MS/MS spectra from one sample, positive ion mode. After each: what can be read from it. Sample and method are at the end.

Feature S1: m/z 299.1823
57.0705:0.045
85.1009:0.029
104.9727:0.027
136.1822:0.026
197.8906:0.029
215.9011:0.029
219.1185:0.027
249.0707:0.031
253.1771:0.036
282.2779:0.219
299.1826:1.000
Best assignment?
Losses from the precursor: CH2O2 to 253.1771. Low-mass fragments fit 85.1009 C6H13+, 57.0705 C4H9+. It comes off at 10.5 min.

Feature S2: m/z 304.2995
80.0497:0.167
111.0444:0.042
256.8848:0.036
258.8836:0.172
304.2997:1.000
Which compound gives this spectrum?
The ion is C21H38N+. It comes off at 10.4 min.

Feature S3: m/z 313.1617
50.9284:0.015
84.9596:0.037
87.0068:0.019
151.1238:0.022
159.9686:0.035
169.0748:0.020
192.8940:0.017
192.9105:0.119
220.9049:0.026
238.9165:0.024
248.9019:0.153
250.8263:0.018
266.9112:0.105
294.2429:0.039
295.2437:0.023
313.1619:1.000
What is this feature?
Low-mass fragments fit 87.0068 C3H3O3+. It comes off at 10.2 min.

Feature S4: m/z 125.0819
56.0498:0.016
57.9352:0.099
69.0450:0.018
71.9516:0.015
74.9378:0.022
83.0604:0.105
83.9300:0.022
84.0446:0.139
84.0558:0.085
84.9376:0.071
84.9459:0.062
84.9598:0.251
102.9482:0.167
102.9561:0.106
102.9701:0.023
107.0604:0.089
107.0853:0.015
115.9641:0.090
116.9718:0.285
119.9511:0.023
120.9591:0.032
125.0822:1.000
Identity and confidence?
Low-mass fragments fit 84.0446 C4H6NO+, 83.0604 C4H7N2+, 69.0450 C3H5N2+, 56.0498 C3H6N+. It comes off at 10.5 min.

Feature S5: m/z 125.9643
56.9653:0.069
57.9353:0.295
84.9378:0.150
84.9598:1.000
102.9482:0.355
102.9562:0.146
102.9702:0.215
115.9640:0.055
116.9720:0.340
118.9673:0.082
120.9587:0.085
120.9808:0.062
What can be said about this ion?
Reads as inorganic or metal-containing ion. It comes off at 10.4 min.

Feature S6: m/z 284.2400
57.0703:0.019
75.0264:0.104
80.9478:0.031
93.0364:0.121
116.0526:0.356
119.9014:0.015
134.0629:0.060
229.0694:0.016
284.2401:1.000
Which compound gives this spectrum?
Tentative composition C17H34NS+. It comes off at 10.5 min.
Fragment ions: 284.2401 = C17H34NS+ (precursor); 116.0526 = C5H10NS+; 75.0264 = C3H7S+; 57.0703 = C4H9+

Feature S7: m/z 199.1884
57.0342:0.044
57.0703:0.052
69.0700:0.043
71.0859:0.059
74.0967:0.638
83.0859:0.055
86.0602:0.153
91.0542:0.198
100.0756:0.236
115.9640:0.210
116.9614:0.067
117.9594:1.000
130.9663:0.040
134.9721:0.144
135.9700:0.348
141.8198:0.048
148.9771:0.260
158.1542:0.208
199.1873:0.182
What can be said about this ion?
Low-mass fragments fit 74.0967 C4H12N+. It comes off at 10.5 min.

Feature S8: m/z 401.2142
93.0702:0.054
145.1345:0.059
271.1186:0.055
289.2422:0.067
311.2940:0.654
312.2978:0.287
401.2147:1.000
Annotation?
Low-mass fragments fit 145.1345 C7H17N2O+, 93.0702 C7H9+. It comes off at 10.3 min.

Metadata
Acquired on: Q Exactive
This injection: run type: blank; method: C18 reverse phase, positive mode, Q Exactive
Title: ONR Primary - Rat - plasma
MassIVE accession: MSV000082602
